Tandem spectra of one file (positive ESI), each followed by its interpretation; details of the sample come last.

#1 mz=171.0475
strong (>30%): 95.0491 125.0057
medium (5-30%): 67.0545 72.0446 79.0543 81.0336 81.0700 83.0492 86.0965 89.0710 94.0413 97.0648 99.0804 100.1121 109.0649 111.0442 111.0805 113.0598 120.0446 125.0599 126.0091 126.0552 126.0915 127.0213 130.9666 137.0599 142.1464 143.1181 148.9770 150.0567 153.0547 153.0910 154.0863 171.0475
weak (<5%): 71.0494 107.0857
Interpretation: Neutral losses: C2H6O to 125.0057. Low-mass fragments fit 137.0599 C8H9O2+, 125.0599 C7H9O2+, 113.0598 C6H9O2+, 111.0805 C7H11O+, 111.0442 C6H7O2+, 109.0649 C7H9O+, 99.0804 C6H11O+, 97.0648 C6H9O+, 95.0491 C6H7O+, 83.0492 C5H7O+, 81.0700 C6H9+, 81.0336 C5H5O+, 79.0543 C6H7+, 67.0545 C5H7+. Elutes at 0.6 min.

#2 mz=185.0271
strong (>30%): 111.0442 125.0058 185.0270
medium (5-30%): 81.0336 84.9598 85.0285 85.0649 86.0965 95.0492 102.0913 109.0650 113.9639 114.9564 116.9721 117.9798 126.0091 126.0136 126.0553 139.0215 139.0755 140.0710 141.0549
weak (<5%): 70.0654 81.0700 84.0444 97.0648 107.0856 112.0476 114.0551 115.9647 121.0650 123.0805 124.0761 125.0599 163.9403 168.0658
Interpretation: Ion formula probably C8H9O3S+. Elutes at 0.6 min.
Fragment ions: 185.0270: C8H9O3S+ (precursor); 141.0549: C7H9O3+ (CS lost); 139.0215: C7H7OS+ (CH2O2 lost); 125.0058: C6H5OS+ (C2H4O2 lost); 111.0442: C6H7O2+ (C2H2OS lost); 109.0650: C7H9O+ (CO2S lost); 97.0648: C6H9O+ (C2O2S lost); 95.0492: C6H7O+ (C2H2O2S lost); 85.0649: C5H9O+ (C3O2S lost); 85.0285: C4H5O2+ (C4H4OS lost); 81.0336: C5H5O+
Possible structures for C8H8O3S [M+H]+ (probability): 2-(4-hydroxyphenyl)sulfanylacetic acid, O=C(O)CSc1ccc(O)cc1, p=0.26; other, p=0.74

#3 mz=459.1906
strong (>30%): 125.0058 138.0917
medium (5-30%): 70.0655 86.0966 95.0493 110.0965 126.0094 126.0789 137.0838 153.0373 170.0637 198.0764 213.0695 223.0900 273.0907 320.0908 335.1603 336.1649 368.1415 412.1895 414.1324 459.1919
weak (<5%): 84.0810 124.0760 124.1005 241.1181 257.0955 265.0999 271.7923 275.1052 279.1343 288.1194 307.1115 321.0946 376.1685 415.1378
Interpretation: Ion C19H31N4O7S+, likely [M+H]+ of C19H30N4O7S; structure open. Elutes at 0.6 min.
Fragment ions: 459.1919: C19H31N4O7S+ (precursor); 414.1324: C17H24N3O7S+ (C2H7N lost); 335.1603: C17H23N2O5+; 320.0908: C11H18N3O6S+; 307.1115: C15H19N2O3S+; 273.0907: C11H17N2O4S+; 223.0900: C11H15N2OS+; 198.0764: C9H12NO4+; 170.0637: C8H12NOS+; 153.0373: C8H9OS+; 138.0917: C8H12NO+; 125.0058: C6H5OS+; 110.0965: C7H12N+; 95.0493: C6H7O+; 86.0966: C5H12N+; 84.0810: C5H10N+; 70.0655: C4H8N+

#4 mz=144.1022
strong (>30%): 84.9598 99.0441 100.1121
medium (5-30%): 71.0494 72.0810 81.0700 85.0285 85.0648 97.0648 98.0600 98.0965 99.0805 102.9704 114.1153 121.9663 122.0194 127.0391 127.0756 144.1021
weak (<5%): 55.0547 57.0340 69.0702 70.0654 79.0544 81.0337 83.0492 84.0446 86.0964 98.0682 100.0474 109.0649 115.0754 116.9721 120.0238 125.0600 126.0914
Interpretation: Ion formula probably C7H14NO2+. Elutes at 0.7 min.
Fragment ions: 144.1021: C7H14NO2+ (precursor); 127.0756: C7H11O2+ (NH3 lost); 100.1121: C6H14N+ (CO2 lost); 99.0805: C6H11O+ (CH3NO lost); 99.0441: C5H7O2+ (C2H7N lost); 98.0965: C6H12N+ (CH2O2 lost); 98.0600: C5H8NO+ (C2H6O lost); 97.0648: C6H9O+ (CH5NO lost); 86.0964: C5H12N+ (C2H2O2 lost); 85.0648: C5H9O+ (C2H5NO lost); 85.0285: C4H5O2+ (C3H9N lost); 81.0700: C6H9+ (CH5NO2 lost); 81.0337: C5H5O+ (C2H9NO lost); 72.0810: C4H10N+ (C3H4O2 lost); 71.0494: C4H7O+ (C3H7NO lost); 69.0702: C5H9+ (C2H5NO2 lost)

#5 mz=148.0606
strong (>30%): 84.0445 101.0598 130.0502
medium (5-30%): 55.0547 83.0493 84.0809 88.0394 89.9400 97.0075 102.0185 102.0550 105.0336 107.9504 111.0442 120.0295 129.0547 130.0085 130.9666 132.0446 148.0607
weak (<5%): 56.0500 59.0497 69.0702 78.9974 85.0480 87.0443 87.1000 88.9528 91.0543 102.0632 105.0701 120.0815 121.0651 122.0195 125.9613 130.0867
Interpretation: [M+H]+ of C5H9NO4; best candidate, uncertain: glutamic acid, NC(CCC(=O)O)C(=O)O. Elutes at 0.9 min.
Fragment ions: 148.0607: C5H10NO4+ (precursor); 130.0502: C5H8NO3+ (H2O lost); 120.0295: C3H6NO4+ (C2H4 lost); 102.0550: C4H8NO2+ (CH2O2 lost); 102.0185: C3H4NO3+ (C2H6O lost); 88.0394: C3H6NO2+ (C2H4O2 lost); 87.0443: C4H7O2+ (CH3NO2 lost); 84.0445: C4H6NO+ (CH2O2 + H2O lost); 59.0497: C3H7O+ (C2H3NO3 lost); 55.0547: C4H7+ (CH3NO4 lost)
Possible structures for C5H9NO4 [M+H]+ (probability): glutamic acid, NC(CCC(=O)O)C(=O)O, p=0.64; other, p=0.36

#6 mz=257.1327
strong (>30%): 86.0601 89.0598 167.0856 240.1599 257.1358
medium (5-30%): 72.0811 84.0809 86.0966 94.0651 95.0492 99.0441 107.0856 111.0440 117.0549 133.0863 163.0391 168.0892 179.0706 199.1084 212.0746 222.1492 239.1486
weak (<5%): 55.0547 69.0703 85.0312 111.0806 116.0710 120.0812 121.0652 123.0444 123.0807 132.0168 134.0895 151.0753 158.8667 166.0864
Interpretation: Low-mass fragments fit 111.0440 C6H7O2+, 107.0856 C8H11+, 99.0441 C5H7O2+, 95.0492 C6H7O+, 94.0651 C6H8N+, 89.0598 C4H9O2+, 86.0966 C5H12N+, 86.0601 C4H8NO+, 84.0809 C5H10N+, 72.0811 C4H10N+. Possible markers: 89.0598 (polyethylene glycol unit). Elutes at 0.9 min.

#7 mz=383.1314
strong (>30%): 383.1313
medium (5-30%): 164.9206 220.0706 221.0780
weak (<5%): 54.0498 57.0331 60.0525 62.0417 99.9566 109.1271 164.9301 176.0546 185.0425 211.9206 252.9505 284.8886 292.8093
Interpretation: Ion C16H24NaO9+, likely [M+Na]+ of C16H24O9; structure open. Elutes at 1.5 min.

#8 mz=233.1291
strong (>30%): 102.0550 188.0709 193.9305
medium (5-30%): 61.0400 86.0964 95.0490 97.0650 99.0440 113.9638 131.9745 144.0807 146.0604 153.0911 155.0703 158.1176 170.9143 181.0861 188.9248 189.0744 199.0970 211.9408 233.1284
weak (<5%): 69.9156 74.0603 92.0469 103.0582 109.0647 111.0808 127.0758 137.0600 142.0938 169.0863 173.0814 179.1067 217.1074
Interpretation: [M+H]+ of C13H16N2O2, probably 2-(dimethylamino)-3-(1H-indol-3-yl)propanoic acid, CN(C)C(Cc1c[nH]c2ccccc12)C(=O)O. Elutes at 1.5 min.
Fragment ions: 233.1284: C13H17N2O2+ (precursor); 188.0709: C11H10NO2+ (C2H7N lost); 153.0911: C9H13O2+ (C4H4N2 lost); 146.0604: C9H8NO+ (C4H9NO lost); 144.0807: C10H10N+ (C3H7NO2 lost); 127.0758: C7H11O2+; 111.0808: C7H11O+; 109.0647: C7H9O+; 102.0550: C4H8NO2+ (piece *C(C(=O)O)N(C)C); 99.0440: C5H7O2+; 97.0650: C6H9O+; 95.0490: C6H7O+; 86.0964: C5H12N+; 74.0603: C3H8NO+
Possible structures for C13H16N2O2 [M+H]+ (probability): 2-(dimethylamino)-3-(1H-indol-3-yl)propanoic acid, CN(C)C(Cc1c[nH]c2ccccc12)C(=O)O, p=0.72; other, p=0.28

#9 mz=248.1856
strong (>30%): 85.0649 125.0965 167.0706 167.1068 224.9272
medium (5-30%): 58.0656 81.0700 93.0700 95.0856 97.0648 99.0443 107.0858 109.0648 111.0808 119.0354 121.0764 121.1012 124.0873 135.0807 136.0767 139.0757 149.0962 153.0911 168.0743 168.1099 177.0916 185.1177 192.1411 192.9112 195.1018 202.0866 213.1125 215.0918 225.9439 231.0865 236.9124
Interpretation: Ion formula probably C12H26NO4+. Elutes at 1.5 min.
Fragment ions: 185.1177: C10H17O3+ (C2H9NO lost); 167.1068: C10H15O2+ (C2H11NO2 lost); 153.0911: C9H13O2+ (C3H13NO2 lost); 149.0962: C10H13O+ (C2H13NO3 lost); 135.0807: C9H11O+; 125.0965: C8H13O+; 121.1012: C9H13+; 111.0808: C7H11O+; 109.0648: C7H9O+; 107.0858: C8H11+; 99.0443: C5H7O2+; 97.0648: C6H9O+; 95.0856: C7H11+; 93.0700: C7H9+; 85.0649: C5H9O+; 81.0700: C6H9+

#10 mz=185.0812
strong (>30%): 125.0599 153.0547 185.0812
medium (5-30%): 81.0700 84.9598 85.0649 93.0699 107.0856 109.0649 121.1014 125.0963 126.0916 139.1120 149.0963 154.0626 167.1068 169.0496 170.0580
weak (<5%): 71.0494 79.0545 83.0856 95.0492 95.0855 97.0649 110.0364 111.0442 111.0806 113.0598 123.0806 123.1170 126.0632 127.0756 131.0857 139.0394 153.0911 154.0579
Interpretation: Ion C9H13O4+, likely [M+H]+ of C9H12O4; structure open. This scan alone may not settle the call. Elutes at 2.7 min.
Fragment ions: 185.0812: C9H13O4+ (precursor); 169.0496: C8H9O4+ (CH4 lost); 154.0626: C8H10O3+•; 153.0547: C8H9O3+ (CH4O lost); 125.0599: C7H9O2+ (C2H4O2 lost); 123.0806: C8H11O+ (CH2O3 lost); 111.0442: C6H7O2+ (C3H6O2 lost); 109.0649: C7H9O+ (C2H4O3 lost); 107.0856: C8H11+ (CH2O4 lost); 95.0855: C7H11+ (C2H2O4 lost); 93.0699: C7H9+ (C2H4O4 lost); 85.0649: C5H9O+; 81.0700: C6H9+; 71.0494: C4H7O+

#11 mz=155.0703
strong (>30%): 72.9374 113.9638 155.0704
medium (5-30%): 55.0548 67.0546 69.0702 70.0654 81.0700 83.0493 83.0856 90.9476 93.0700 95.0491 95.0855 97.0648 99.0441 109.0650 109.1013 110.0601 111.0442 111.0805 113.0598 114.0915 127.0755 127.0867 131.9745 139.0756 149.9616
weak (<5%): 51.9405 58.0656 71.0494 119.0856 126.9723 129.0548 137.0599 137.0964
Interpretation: Composition C8H11O3+; not identified further. Elutes at 2.7 min.

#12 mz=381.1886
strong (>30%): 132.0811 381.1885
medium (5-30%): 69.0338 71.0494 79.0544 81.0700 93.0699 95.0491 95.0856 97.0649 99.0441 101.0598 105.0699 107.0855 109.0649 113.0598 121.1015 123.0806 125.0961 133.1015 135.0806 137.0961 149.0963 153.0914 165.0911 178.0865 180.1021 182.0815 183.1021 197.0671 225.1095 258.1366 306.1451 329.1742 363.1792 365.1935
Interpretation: Neutral losses: H2O to 363.1792. Low-mass fragments fit 153.0914 C9H13O2+, 149.0963 C10H13O+, 137.0961 C9H13O+, 135.0806 C9H11O+, 133.1015 C10H13+, 132.0811 C9H10N+, 125.0961 C8H13O+, 123.0806 C8H11O+, 121.1015 C9H13+, 113.0598 C6H9O2+, 109.0649 C7H9O+, 107.0855 C8H11+, 105.0699 C8H9+, 101.0598 C5H9O2+, 99.0441 C5H7O2+, 97.0649 C6H9O+, 95.0856 C7H11+, 95.0491 C6H7O+, 93.0699 C7H9+, 81.0700 C6H9+, 79.0544 C6H7+, 71.0494 C4H7O+, 69.0338 C4H5O+. Elutes at 3.0 min.

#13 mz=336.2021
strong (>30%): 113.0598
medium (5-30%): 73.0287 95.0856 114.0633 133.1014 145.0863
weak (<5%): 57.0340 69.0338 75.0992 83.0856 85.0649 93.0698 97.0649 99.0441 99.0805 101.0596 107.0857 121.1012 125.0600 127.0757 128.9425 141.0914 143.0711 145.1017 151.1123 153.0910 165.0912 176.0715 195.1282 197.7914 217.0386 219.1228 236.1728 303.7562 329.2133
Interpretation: Ion formula probably C15H30NO7+. Elutes at 3.8 min.
Fragment ions: 145.0863: C7H13O3+; 133.1014: C10H13+; 121.1012: C9H13+; 113.0598: C6H9O2+; 99.0441: C5H7O2+; 95.0856: C7H11+; 93.0698: C7H9+; 73.0287: C3H5O2+

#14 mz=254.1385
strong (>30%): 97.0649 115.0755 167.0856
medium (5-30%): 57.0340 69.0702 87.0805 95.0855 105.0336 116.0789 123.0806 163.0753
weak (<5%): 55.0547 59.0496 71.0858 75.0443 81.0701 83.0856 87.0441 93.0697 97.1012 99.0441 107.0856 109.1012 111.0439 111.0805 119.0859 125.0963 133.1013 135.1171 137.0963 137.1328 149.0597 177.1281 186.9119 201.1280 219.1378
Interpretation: Composition C13H20NO4+; not identified further. Elutes at 4.1 min.
Fragment ions: 163.0753: C10H11O2+ (C3H9NO2 lost); 123.0806: C8H11O+; 115.0755: C6H11O2+; 105.0336: C7H5O+; 97.1012: C7H13+; 97.0649: C6H9O+; 95.0855: C7H11+; 87.0805: C5H11O+; 69.0702: C5H9+; 57.0340: C3H5O+; 55.0547: C4H7+

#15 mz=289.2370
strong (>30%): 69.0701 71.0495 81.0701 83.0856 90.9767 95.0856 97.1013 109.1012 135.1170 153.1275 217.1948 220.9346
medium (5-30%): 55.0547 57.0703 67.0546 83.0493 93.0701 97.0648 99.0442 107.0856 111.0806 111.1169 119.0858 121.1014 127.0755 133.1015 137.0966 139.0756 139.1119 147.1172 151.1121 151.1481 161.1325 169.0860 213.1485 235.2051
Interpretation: Ion C16H33O4+, likely [M+H]+ of C16H32O4; structure open. Elutes at 4.1 min.
Fragment ions: 235.2051: C16H27O+ (3 H2O lost); 217.1948: C16H25+ (H8O4 lost); 153.1275: C10H17O+; 151.1481: C11H19+; 151.1121: C10H15O+; 147.1172: C11H15+; 139.1119: C9H15O+; 139.0756: C8H11O2+; 137.0966: C9H13O+; 135.1170: C10H15+; 133.1015: C10H13+; 127.0755: C7H11O2+; 121.1014: C9H13+; 119.0858: C9H11+; 111.1169: C8H15+; 111.0806: C7H11O+; 109.1012: C8H13+; 107.0856: C8H11+; 99.0442: C5H7O2+; 97.1013: C7H13+; 97.0648: C6H9O+; 95.0856: C7H11+; 93.0701: C7H9+; 83.0856: C6H11+; 83.0493: C5H7O+; 81.0701: C6H9+; 71.0495: C4H7O+; 69.0701: C5H9+; 67.0546: C5H7+; 57.0703: C4H9+; 55.0547: C4H7+
